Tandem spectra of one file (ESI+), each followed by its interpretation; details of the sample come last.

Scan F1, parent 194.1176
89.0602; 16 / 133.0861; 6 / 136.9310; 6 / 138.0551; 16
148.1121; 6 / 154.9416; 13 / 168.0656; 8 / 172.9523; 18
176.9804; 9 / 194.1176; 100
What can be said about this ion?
Likely formula C11H15NO2 ([M+H]+, ion C11H16NO2+). RT = 302 s

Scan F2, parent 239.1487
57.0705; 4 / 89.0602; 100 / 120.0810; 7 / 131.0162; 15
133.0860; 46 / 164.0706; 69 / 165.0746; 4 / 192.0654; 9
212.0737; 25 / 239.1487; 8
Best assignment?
By mass alone: 133.0860 C6H13O3+, 120.0810 C8H10N+, 89.0602 C4H9O2+. Possible markers: 133.0860 (polyethylene glycol unit), 89.0602 (polyethylene glycol unit). Formula: undetermined. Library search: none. RT = 304 s

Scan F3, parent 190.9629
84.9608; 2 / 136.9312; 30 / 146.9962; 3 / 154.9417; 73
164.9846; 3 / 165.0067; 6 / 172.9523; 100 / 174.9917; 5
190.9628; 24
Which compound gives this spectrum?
Reads as inorganic or metal-containing ion. RT = 301 s

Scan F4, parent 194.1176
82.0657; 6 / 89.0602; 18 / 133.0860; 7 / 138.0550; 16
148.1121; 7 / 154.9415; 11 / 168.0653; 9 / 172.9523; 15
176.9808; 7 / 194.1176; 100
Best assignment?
Likely formula C11H15NO2 ([M+H]+, ion C11H16NO2+). RT = 326 s.
Fragment ions: 194.1176 C11H16NO2+ precursor; 148.1121 C10H14N+ loss of CH2O2; 138.0550 C7H8NO2+ loss of C4H8; 82.0657 C5H8N+

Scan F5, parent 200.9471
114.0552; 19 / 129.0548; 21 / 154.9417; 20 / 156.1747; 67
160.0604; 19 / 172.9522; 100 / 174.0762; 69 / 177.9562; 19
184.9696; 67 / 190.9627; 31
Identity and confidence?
Formula: undetermined. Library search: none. RT = 304 s

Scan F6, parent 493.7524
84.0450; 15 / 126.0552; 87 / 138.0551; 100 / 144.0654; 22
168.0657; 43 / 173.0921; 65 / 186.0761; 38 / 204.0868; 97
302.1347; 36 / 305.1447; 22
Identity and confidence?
By mass alone: 173.0921 C7H13N2O3+, 168.0657 C8H10NO3+, 144.0654 C6H10NO3+, 138.0551 C7H8NO2+, 126.0552 C6H8NO2+, 84.0450 C4H6NO+. Possible markers: 84.0450 (glutamate or glutamine fragment). Formula: undetermined. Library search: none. RT = 334 s

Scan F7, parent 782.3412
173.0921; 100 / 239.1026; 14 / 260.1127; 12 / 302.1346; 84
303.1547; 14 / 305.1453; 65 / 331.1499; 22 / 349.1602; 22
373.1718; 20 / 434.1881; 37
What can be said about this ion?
By mass alone: 173.0921 C7H13N2O3+. Formula: undetermined. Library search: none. RT = 322 s

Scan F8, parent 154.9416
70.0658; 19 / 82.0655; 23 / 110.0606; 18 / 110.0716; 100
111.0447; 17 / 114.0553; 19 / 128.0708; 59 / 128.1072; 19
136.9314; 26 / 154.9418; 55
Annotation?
Formula: undetermined. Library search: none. RT = 329 s

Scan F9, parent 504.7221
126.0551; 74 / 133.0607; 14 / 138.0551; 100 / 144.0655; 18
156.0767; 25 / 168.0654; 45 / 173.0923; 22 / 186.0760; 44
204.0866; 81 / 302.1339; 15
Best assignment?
By mass alone: 173.0923 C7H13N2O3+, 168.0654 C8H10NO3+, 156.0767 C6H10N3O2+, 144.0655 C6H10NO3+, 138.0551 C7H8NO2+, 126.0551 C6H8NO2+. Formula: undetermined. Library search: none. RT = 327 s

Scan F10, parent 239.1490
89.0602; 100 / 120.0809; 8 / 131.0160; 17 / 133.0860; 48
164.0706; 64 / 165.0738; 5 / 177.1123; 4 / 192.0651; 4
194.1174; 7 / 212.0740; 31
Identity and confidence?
By mass alone: 133.0860 C6H13O3+, 120.0809 C8H10N+, 89.0602 C4H9O2+. Possible markers: 133.0860 (polyethylene glycol unit), 89.0602 (polyethylene glycol unit). Formula: undetermined. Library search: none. RT = 342 s

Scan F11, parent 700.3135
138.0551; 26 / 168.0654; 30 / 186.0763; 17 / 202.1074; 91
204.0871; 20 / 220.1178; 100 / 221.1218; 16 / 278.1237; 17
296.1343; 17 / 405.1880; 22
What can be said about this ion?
By mass alone: 168.0654 C8H10NO3+, 138.0551 C7H8NO2+. Formula: undetermined. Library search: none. RT = 309 s

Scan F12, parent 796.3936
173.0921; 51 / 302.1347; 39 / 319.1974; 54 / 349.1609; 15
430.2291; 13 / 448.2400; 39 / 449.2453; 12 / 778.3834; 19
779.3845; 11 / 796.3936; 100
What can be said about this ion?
By mass alone: 173.0921 C7H13N2O3+. Formula: undetermined. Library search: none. RT = 319 s

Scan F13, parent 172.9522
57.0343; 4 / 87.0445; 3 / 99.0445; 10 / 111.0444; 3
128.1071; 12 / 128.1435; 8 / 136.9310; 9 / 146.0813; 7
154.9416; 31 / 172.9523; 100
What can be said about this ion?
Precursor loses H2O to 154.9416, 2 H2O to 136.9310. Formula: undetermined. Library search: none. RT = 328 s

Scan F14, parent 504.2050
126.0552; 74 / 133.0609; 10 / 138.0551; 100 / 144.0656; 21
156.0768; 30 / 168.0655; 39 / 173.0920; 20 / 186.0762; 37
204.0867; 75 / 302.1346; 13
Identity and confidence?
By mass alone: 173.0920 C7H13N2O3+, 168.0655 C8H10NO3+, 156.0768 C6H10N3O2+, 144.0656 C6H10NO3+, 138.0551 C7H8NO2+, 126.0552 C6H8NO2+. Formula candidates: C21H34N3O9S+ (100% of fragment height). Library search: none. RT = 324 s

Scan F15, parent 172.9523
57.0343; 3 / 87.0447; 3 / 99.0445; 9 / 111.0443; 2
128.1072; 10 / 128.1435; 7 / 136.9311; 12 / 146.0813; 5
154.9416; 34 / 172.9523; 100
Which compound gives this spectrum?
Precursor loses H2O to 154.9416, 2 H2O to 136.9311. Formula: undetermined. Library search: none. RT = 300 s

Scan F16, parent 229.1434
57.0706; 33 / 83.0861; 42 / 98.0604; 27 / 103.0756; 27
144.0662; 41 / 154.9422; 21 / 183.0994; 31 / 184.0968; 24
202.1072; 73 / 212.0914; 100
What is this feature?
Ion formula probably C10H22NaO4+. The call may need more than this one scan. RT = 299 s

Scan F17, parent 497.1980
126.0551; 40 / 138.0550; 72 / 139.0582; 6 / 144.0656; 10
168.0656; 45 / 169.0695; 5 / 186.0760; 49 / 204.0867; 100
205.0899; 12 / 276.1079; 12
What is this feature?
By mass alone: 168.0656 C8H10NO3+, 144.0656 C6H10NO3+, 138.0550 C7H8NO2+, 126.0551 C6H8NO2+. Formula candidates: C23H33N2O8S+ (94% of fragment height). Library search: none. RT = 307 s

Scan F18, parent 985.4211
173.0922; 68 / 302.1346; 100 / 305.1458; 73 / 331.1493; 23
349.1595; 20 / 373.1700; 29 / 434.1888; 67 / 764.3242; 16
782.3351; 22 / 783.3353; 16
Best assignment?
Precursor loses C8H13NO5 to 782.3351. By mass alone: 173.0922 C7H13N2O3+. Formula: undetermined. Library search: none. RT = 321 s

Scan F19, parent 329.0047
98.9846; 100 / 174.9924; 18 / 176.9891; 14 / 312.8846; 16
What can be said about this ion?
[M+K]+ of C10H14N2O4S2; a weak lead is sultiame, NS(=O)(=O)c1ccc(N2CCCCS2(=O)=O)cc1 or something close to it. Likely class: Benzene and substituted derivatives. RT = 328 s.
Fragment ions: 176.9891 C6H6KN2S+; 98.9846 C2H4KO2+
Candidates for C10H14N2O4S2 [M+K]+, with the chance of each: sultiame, NS(=O)(=O)c1ccc(N2CCCCS2(=O)=O)cc1: 0.30; other: 0.70

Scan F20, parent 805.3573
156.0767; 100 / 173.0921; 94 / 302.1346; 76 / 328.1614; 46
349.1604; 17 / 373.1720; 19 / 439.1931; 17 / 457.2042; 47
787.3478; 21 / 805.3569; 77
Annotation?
By mass alone: 173.0921 C7H13N2O3+, 156.0767 C6H10N3O2+. Formula: undetermined. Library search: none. RT = 318 s

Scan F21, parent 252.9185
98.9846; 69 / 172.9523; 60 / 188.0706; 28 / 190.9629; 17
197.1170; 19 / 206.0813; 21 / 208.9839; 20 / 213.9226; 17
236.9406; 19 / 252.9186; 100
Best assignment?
Formula: undetermined. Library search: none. RT = 296 s

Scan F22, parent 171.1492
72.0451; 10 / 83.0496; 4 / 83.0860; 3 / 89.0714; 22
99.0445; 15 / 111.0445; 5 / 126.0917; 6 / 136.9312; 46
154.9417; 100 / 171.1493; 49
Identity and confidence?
By mass alone: 126.0917 C7H12NO+, 89.0714 C3H9N2O+, 72.0451 C3H6NO+. Formula: undetermined. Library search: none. RT = 313 s

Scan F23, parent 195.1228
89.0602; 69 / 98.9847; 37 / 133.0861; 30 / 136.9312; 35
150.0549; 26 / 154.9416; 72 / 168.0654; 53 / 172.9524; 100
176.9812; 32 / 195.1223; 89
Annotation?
Ion formula probably C11H16NO2+. What was isolated is the M+1 isotope of that ion. RT = 298 s

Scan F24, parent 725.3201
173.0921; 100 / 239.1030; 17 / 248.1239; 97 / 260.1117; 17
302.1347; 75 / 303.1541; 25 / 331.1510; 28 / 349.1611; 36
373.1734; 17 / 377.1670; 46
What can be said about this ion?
By mass alone: 173.0921 C7H13N2O3+. Formula candidates: C35H45N6O11+ (100% of fragment height). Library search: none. RT = 309 s

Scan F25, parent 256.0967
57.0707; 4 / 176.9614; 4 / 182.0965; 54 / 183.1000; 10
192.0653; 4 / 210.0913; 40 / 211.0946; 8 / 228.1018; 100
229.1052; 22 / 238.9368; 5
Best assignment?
Ion formula probably C15H14NO3+. RT = 295 s.
Fragment ions: 228.1018 C14H14NO2+ loss of CO; 210.0913 C14H12NO+ loss of CH2O2; 192.0653 C10H10NO3+ loss of C5H4; 182.0965 C13H12N+ loss of C2H2O3

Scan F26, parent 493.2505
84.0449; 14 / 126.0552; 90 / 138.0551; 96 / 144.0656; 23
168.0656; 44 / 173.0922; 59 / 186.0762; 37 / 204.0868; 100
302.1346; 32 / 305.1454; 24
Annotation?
By mass alone: 173.0922 C7H13N2O3+, 168.0656 C8H10NO3+, 144.0656 C6H10NO3+, 138.0551 C7H8NO2+, 126.0552 C6H8NO2+, 84.0449 C4H6NO+. Formula: undetermined. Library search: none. RT = 337 s

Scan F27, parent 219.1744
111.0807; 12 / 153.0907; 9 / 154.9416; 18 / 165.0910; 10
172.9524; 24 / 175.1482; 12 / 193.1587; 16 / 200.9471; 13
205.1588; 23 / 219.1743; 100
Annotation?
Composition C15H23O+; not identified further. RT = 296 s

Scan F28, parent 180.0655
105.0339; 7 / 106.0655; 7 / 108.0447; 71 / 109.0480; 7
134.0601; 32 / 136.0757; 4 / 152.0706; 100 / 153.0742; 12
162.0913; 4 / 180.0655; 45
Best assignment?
Likely formula C9H9NO3 ([M+H]+, ion C9H10NO3+). RT = 321 s.
Fragment ions: 180.0655 C9H10NO3+ precursor; 152.0706 C8H10NO2+ loss of CO; 134.0601 C8H8NO+ loss of CH2O2; 108.0447 C6H6NO+ loss of C3H4O2; 106.0655 C7H8N+ loss of C2H2O3; 105.0339 C7H5O+ loss of C2H5NO2

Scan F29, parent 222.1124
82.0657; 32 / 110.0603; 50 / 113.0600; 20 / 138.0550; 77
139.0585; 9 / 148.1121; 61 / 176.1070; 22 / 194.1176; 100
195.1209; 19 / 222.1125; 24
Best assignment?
Likely formula C12H15NO3 ([M+H]+, ion C12H16NO3+). RT = 330 s.
Fragment ions: 222.1125 C12H16NO3+ precursor; 194.1176 C11H16NO2+ loss of CO; 176.1070 C11H14NO+ loss of CH2O2; 148.1121 C10H14N+ loss of C2H2O3; 138.0550 C7H8NO2+ loss of C5H8O; 113.0600 C6H9O2+; 110.0603 C6H8NO+; 82.0657 C5H8N+

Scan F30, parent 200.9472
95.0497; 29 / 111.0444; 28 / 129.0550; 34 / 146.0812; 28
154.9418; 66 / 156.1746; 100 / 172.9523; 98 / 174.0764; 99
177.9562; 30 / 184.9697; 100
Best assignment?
Formula: undetermined. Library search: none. RT = 333 s

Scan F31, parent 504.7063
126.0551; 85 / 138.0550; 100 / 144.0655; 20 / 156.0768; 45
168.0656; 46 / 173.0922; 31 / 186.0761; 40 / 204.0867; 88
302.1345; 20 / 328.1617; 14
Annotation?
By mass alone: 173.0922 C7H13N2O3+, 168.0656 C8H10NO3+, 156.0768 C6H10N3O2+, 144.0655 C6H10NO3+, 138.0550 C7H8NO2+, 126.0551 C6H8NO2+. Formula: undetermined. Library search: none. RT = 322 s

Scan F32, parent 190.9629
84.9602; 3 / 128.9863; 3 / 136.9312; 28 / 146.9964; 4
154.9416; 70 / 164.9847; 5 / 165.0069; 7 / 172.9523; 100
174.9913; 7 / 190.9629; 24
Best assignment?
Reads as inorganic or metal-containing ion. RT = 339 s

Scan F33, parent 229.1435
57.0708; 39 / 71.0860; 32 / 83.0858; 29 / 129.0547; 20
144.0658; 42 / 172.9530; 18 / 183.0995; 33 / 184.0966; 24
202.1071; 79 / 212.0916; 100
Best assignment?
Ion formula probably C10H22NaO4+. The call may need more than this one scan. RT = 342 s

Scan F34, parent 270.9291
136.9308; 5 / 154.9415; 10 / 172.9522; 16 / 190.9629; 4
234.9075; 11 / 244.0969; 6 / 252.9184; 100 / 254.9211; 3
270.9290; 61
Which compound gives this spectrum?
Reads as inorganic or metal-containing ion. RT = 294 s

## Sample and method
Organism or sample type: Clostridium difficile
Instrument: UHPLC dionex 3000- qExactive Focus
Study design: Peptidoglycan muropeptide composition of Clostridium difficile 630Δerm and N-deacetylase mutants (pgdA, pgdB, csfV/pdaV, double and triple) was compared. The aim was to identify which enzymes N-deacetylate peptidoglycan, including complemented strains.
Medium: sporulation medium
Strain: 630Δerm
Time: 6 h exponential growth
Material: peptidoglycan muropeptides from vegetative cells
Genotype: csfV ΔpgdA ΔpgdB triple mutant
Study: 2020 LCMS CdifficilePGs deacetylation
Repository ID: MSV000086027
